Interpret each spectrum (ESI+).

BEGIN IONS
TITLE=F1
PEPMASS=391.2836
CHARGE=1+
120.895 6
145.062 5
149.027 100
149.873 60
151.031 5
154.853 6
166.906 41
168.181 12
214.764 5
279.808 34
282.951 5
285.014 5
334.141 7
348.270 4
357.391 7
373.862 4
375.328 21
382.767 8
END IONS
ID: Ion formula probably C24H39O4+. Much of the strong signal is not assigned to this ion. Eluted at 87.0 min. Collision energy 35.

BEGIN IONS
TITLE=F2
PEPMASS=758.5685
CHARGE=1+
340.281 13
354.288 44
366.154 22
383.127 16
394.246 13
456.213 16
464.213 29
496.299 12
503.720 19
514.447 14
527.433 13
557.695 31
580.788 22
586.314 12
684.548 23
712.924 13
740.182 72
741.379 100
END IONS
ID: Ion formula probably C42H81NO8P+. Much of the strong signal is not assigned to this ion. Eluted at 87.0 min. Collision energy 35.

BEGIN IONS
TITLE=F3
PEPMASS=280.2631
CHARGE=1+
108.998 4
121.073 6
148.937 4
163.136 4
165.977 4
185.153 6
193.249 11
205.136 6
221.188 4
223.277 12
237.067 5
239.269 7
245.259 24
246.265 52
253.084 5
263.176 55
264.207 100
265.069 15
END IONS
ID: Ion formula probably C18H34NO+. A better scan would help confirm this. Much of the strong signal is not assigned to this ion. Eluted at 87.0 min. Collision energy 35.

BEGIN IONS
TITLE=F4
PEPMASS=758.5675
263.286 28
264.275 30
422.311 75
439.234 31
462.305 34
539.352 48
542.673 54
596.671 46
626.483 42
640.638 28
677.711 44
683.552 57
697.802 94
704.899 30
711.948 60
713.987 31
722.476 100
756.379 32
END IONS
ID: Ion formula probably C42H81NO8P+. Much of the strong signal is not assigned to this ion. Eluted at 87.1 min. Collision energy 35.

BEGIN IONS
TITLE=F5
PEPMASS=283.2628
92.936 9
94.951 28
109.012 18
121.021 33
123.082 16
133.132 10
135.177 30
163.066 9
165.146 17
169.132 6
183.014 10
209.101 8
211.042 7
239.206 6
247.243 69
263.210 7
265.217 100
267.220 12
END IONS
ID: Ion formula probably C18H35O2+. Much of the strong signal is not assigned to this ion. Eluted at 87.5 min. Collision energy 35.

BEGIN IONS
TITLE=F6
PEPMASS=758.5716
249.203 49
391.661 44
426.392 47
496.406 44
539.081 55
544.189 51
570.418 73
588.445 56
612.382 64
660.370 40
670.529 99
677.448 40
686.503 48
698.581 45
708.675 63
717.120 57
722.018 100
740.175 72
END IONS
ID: Ion formula probably C42H81NO8P+. A better scan would help confirm this. Much of the strong signal is not assigned to this ion. Eluted at 87.5 min. Collision energy 35.

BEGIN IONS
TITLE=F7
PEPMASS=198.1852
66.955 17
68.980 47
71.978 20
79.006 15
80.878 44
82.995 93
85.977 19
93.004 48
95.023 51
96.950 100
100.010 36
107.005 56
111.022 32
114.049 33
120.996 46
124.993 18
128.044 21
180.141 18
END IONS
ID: Ion formula probably C12H24NO+. Much of the strong signal is not assigned to this ion. The spectrum may be mixed. Eluted at 87.5 min. Collision energy 35.

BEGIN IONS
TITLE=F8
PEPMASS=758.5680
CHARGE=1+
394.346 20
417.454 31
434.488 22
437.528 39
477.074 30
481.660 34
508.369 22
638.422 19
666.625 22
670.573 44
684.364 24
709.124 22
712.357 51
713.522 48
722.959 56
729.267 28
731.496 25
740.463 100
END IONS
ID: Ion formula probably C42H81NO8P+. A better scan would help confirm this. Much of the strong signal is not assigned to this ion. Eluted at 87.6 min. Collision energy 35.

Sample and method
Instrument: LTQ-FT (Thermo Fisher Scientific)
This injection: a blank or control run
Title: LC-MS analysis of parsley
Accession: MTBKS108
